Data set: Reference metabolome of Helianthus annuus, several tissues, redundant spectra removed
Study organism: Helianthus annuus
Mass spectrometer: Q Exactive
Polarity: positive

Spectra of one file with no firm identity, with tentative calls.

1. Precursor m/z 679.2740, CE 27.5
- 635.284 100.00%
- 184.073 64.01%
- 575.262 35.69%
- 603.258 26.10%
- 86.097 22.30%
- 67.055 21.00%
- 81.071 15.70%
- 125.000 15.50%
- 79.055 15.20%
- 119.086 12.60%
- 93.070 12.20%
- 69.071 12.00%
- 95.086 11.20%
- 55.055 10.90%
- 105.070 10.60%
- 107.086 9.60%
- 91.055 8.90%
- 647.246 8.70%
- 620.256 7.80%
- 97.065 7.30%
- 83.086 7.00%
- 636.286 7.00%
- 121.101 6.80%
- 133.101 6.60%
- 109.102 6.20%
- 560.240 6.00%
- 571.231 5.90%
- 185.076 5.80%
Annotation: By mass alone: 121.101 C9H13+, 119.086 C9H11+, 109.102 C8H13+, 107.086 C8H11+, 105.070 C8H9+, 97.065 C6H9O+, 95.086 C7H11+, 93.070 C7H9+, 91.055 C7H7+, 86.097 C5H12N+, 83.086 C6H11+, 81.071 C6H9+, 79.055 C6H7+, 69.071 C5H9+.

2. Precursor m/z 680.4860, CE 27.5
- 184.074 100.00% C5H15NO4P+
- 86.097 32.01% C5H12N+
- 125.000 21.11% C2H6O4P+
- 60.082 6.60% C3H10N+
- 680.487 4.40% C35H71NO9P+ (precursor)
- 71.074 3.80%
- 98.985 3.10%
- 104.108 2.30%
- 227.128 2.30%
- 246.149 2.10%
- 245.139 1.90%
- 313.273 1.50%
- 97.102 1.20%
- 483.367 1.20%
- 125.096 1.10%
- 55.055 1.00%
Annotation: Best ion formula, uncertain: C35H71NO9P+. Likely class: Glycerophospholipids.

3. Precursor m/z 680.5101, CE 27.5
- 67.055 100.00% C5H7+
- 81.071 86.38% C6H9+
- 335.258 67.48%
- 93.071 62.50% C7H9+
- 79.055 50.49% C6H7+
- 109.102 47.41% C8H13+
- 95.086 45.41% C7H11+
- 91.055 44.19% C7H7+
- 107.086 41.50% C8H11+
- 105.070 31.20% C8H9+
- 529.390 30.91%
- 55.055 28.91% C4H7+
- 121.101 27.20% C9H13+
- 229.144 26.39% C12H21O4+
- 119.086 24.10% C9H11+
- 69.071 22.71% C5H9+
- 131.086 21.70% C10H11+
- 489.359 20.70% C30H49O5+
- 133.102 20.20% C10H13+
- 275.201 19.60% C18H27O2+
- 83.086 17.50% C6H11+
- 609.452 15.50% C39H61O5+
- 135.117 15.30% C10H15+
- 145.101 14.90% C11H13+
- 117.070 14.00% C9H9+
- 159.117 12.70% C12H15+
- 184.074 12.40% C9H12O4+•
- 269.174 12.30%
Annotation: Best ion formula, uncertain: C39H70NO8+.

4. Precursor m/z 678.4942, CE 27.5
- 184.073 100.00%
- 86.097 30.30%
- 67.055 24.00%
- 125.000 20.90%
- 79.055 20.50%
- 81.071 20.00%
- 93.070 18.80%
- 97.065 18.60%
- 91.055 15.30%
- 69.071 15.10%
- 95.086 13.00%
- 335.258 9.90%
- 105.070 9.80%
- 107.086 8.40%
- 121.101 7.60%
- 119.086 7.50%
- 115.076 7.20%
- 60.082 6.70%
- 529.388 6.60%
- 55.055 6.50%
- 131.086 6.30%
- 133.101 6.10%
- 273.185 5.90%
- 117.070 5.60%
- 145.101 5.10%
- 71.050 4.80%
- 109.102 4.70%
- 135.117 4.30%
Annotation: By mass alone: 145.101 C11H13+, 133.101 C10H13+, 131.086 C10H11+, 121.101 C9H13+, 119.086 C9H11+, 117.070 C9H9+, 115.076 C6H11O2+, 107.086 C8H11+, 105.070 C8H9+, 97.065 C6H9O+, 95.086 C7H11+, 93.070 C7H9+, 91.055 C7H7+, 86.097 C5H12N+, 81.071 C6H9+, 79.055 C6H7+. Possible markers: 91.055 (benzyl or tropylium).

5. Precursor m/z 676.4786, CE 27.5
- 79.055 100.00% C6H7+
- 67.055 92.82% C5H7+
- 81.071 86.82% C6H9+
- 93.071 86.72% C7H9+
- 335.258 82.32% C21H35O3+
- 91.055 77.78% C7H7+
- 289.180 57.08% C18H25O3+
- 55.055 56.30% C4H7+
- 105.070 55.52% C8H9+
- 95.086 54.69% C7H11+
- 107.086 52.29% C8H11+
- 159.081 51.51% C11H11O+
- 69.071 49.00% C5H9+
- 119.086 46.80% C9H11+
- 121.102 38.60% C9H13+
- 109.102 37.60% C8H13+
- 131.086 34.59% C10H11+
- 121.065 31.20% C8H9O+
- 233.154 29.20% C15H21O2+
- 97.065 28.10% C6H9O+
- 107.049 27.91% C7H7O+
- 57.035 26.20% C3H5O+
- 133.101 25.29% C10H13+
- 109.065 24.80% C7H9O+
- 95.050 23.90% C6H7O+
- 121.029 23.90% C7H5O2+
- 97.102 23.50% C7H13+
- 145.102 22.60% C11H13+
Annotation: Ion C39H66NO8+, likely [M+NH4]+ of C39H62O8; structure open.

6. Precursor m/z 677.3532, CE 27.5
- 191.107 100.00% C12H15O2+
- 231.138 32.91% C15H19O2+
- 151.076 18.01% C9H11O2+
- 249.149 15.00% C15H21O3+
- 137.060 12.00% C8H9O2+
- 175.076 12.00% C11H11O2+
- 121.065 8.30% C8H9O+
- 189.091 7.80% C12H13O2+
- 163.075 7.00% C10H11O2+
- 177.091 5.40% C11H13O2+
- 69.034 4.00% C4H5O+
- 163.112 4.00% C11H15O+
- 85.029 3.80%
- 145.101 3.10%
- 176.083 3.10%
- 97.029 3.00%
- 173.096 3.00%
- 95.086 2.90%
- 135.081 2.70%
- 149.060 2.60%
- 161.060 2.50%
- 107.086 2.40%
- 81.071 2.30%
- 161.096 1.90%
- 79.055 1.80%
- 105.071 1.80%
- 85.065 1.70%
- 125.096 1.70%
Annotation: Best ion formula, uncertain: C36H53O12+.

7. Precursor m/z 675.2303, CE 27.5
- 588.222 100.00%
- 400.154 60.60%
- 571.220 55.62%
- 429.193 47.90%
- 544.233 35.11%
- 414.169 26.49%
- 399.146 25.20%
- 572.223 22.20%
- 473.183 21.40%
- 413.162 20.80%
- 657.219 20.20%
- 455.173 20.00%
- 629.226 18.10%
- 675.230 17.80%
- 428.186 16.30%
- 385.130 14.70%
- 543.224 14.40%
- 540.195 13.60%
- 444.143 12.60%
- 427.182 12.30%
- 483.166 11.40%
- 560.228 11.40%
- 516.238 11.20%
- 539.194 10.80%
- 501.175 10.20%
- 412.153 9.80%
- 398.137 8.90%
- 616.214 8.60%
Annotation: Candidate ion formulas, none certain: C34H35N4O11+ (92% of fragment height). If right, neutral C34H34N4O11, [M+H]+. Assuming C34H35N4O11+: fragments: 657.219 C34H33N4O10+, 629.226 C33H33N4O9+, 483.166 C26H27O9+, 455.173 C26H23N4O4+, 428.186 C27H26NO4+, 427.182 C30H23N2O+, 413.162 C24H21N4O3+. Mass differences fit CH2O2 to 629.226.

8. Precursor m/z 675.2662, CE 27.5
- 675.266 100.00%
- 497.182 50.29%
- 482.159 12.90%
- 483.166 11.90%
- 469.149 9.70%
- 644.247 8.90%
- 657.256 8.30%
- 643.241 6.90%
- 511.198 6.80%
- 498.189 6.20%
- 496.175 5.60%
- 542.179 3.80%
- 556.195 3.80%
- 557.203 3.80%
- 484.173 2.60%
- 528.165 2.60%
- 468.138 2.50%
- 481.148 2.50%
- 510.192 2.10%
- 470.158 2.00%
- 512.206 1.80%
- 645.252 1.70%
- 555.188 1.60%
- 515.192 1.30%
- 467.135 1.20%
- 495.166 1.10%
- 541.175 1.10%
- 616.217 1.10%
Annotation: Candidate ion formulas, none certain: C35H39N4O10+ (94% of fragment height). Mass differences fit H2O to 657.256, CH4O to 643.241.

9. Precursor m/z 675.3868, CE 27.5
- 503.374 100.00% C31H51O5+
- 81.034 38.99% C5H5O+
- 643.253 34.20%
- 83.086 22.80% C6H11+
- 55.055 20.40% C4H7+
- 69.071 20.10% C5H9+
- 98.985 19.20% H4O4P+
- 193.123 17.40% C12H17O2+
- 267.160 16.60% C15H23O4+
- 95.050 16.00% C6H7O+
- 67.055 15.00% C5H7+
- 91.055 14.40% C7H7+
- 97.102 13.20% C7H13+
- 79.055 12.81% C6H7+
- 81.071 12.50% C6H9+
- 311.257 11.70%
- 105.070 10.40% C8H9+
- 95.086 10.30% C7H11+
- 119.086 8.90% C9H11+
- 93.070 8.40% C7H9+
- 121.101 7.40% C9H13+
- 57.071 6.80% C4H9+
- 136.062 6.10%
- 157.101 5.90% C12H13+
- 249.149 5.60% C15H21O3+
- 129.070 5.40% C10H9+
- 111.117 4.90% C8H15+
- 71.086 4.80% C5H11+
Annotation: Best ion formula, uncertain: C34H60O11P+.

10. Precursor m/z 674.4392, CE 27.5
- 184.074 100.00% C5H15NO4P+
- 86.097 30.59% C5H12N+
- 125.000 21.20% C2H6O4P+
- 60.082 5.90% C3H10N+
- 71.074 3.70%
- 674.439 3.70% C35H65NO9P+ (precursor)
- 98.985 3.20%
- 67.055 2.10%
- 104.107 2.00%
- 95.086 1.20%
- 81.071 1.10%
- 93.070 1.00%
Annotation: Best ion formula, uncertain: C35H65NO9P+. Likely class: Glycerophospholipids.

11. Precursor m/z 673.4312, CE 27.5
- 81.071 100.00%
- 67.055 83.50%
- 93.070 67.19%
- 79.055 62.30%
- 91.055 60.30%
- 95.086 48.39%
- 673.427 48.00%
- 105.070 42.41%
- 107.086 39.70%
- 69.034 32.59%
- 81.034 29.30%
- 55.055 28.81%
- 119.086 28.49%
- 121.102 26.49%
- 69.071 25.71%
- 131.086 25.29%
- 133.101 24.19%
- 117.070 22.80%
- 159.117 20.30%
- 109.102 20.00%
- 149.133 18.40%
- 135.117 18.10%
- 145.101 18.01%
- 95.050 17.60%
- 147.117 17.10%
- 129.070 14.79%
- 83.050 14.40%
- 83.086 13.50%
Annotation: By mass alone: 159.117 C12H15+, 149.133 C11H17+, 147.117 C11H15+, 145.101 C11H13+, 135.117 C10H15+, 133.101 C10H13+, 131.086 C10H11+, 129.070 C10H9+, 121.102 C9H13+, 119.086 C9H11+, 117.070 C9H9+, 109.102 C8H13+, 107.086 C8H11+, 105.070 C8H9+, 95.086 C7H11+, 95.050 C6H7O+, 93.070 C7H9+, 91.055 C7H7+, 83.050 C5H7O+, 81.071 C6H9+, 81.034 C5H5O+, 79.055 C6H7+. Possible markers: 91.055 (benzyl or tropylium).

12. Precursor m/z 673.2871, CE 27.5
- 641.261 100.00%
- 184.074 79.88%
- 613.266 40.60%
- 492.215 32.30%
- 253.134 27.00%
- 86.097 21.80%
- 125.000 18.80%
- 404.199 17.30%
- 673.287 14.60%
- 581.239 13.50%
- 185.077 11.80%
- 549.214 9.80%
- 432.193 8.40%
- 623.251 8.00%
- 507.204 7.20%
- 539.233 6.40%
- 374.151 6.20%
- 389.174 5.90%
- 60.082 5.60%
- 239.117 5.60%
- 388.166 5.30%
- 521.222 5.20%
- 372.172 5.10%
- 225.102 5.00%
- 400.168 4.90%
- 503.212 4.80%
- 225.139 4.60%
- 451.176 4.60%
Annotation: Candidate ion formulas, none certain: C36H41N4O9+ (89% of fragment height). By mass alone: 86.097 C5H12N+.

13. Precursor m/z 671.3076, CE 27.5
- 671.308 100.00% C37H43N4O8+ (precursor)
- 639.276 14.79%
- 611.248 11.00%
- 540.273 8.20% C29H38N3O7+
- 453.231 8.00% C28H29N4O2+
- 589.245 6.80% C35H33N4O5+
- 497.255 5.10%
- 525.251 3.90% C31H33N4O4+
- 545.256 3.90%
- 627.283 3.60% C35H39N4O7+
- 551.221 3.40% C33H31N2O6+
- 438.206 3.20%
- 512.280 3.20%
- 524.242 3.10%
- 522.223 2.90%
- 469.264 2.70% C31H35NO3+•
- 507.246 2.70%
- 81.071 2.60% C6H9+
- 91.055 2.60% C7H7+
- 533.259 2.60% C35H35NO4+•
- 502.235 2.50% C29H32N3O5+
- 561.248 2.50%
- 395.187 2.40%
- 653.296 2.30%
- 445.204 2.20%
- 95.050 2.10% C6H7O+
- 437.198 2.10%
- 460.223 2.00% C27H30N3O4+
Annotation: Ion C37H43N4O8+, likely [M+H]+ of C37H42N4O8; structure open. Likely class: Tetrapyrroles and derivatives.
Candidates for C37H42N4O8 [M+H]+, with the chance of each: CCC1c2cc3[nH]c(c(C(=O)C(=O)OC)c4nc(cc5[nH]c(cc(n2)C1C)c(C(C)=O)c5C)C(C)C4CCC(=O)OC)c(C(=O)OC)c3C: 0.14 | something else: 0.86

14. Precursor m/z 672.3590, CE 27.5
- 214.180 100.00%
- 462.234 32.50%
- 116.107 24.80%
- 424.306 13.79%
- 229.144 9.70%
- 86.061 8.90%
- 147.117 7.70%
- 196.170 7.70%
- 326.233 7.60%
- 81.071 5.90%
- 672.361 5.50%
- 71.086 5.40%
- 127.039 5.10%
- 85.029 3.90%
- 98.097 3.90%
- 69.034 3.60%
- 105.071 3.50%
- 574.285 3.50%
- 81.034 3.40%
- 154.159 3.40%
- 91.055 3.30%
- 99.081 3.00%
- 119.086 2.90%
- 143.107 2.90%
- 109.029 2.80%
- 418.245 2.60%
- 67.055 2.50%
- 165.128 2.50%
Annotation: Candidate ion formulas, none certain: C33H54NO13+ (87% of fragment height). Assuming C33H54NO13+: fragment formulas: 462.234 C21H36NO10+, 424.306 C24H42NO5+, 326.233 C18H32NO4+, 229.144 C12H21O4+, 214.180 C12H24NO2+, 196.170 C12H22NO+, 147.117 C11H15+, 127.039 C6H7O3+, 81.071 C6H9+, 71.086 C5H11+.

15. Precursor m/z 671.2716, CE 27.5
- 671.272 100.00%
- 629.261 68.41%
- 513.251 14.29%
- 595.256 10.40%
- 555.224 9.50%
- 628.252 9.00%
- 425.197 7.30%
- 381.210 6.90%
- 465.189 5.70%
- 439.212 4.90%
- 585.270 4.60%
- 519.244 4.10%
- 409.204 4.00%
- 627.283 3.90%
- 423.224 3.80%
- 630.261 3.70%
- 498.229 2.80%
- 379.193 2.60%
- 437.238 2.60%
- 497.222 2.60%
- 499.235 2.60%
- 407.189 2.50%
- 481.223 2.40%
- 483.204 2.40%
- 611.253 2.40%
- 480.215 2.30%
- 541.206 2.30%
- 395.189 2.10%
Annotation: Candidate ion formulas, none certain: C36H39N4O9+ (90% of fragment height). If right, neutral C36H38N4O9, [M+H]+. Assuming C36H39N4O9+: peaks explained: 629.261 C34H37N4O8+, 627.283 C35H39N4O7+, 595.256 C34H35N4O6+, 555.224 C31H31N4O6+, 498.229 C31H32NO5+, 465.189 C22H29N2O9+, 425.197 C25H29O6+, 423.224 C20H31N4O6+, 409.204 C26H25N4O+.
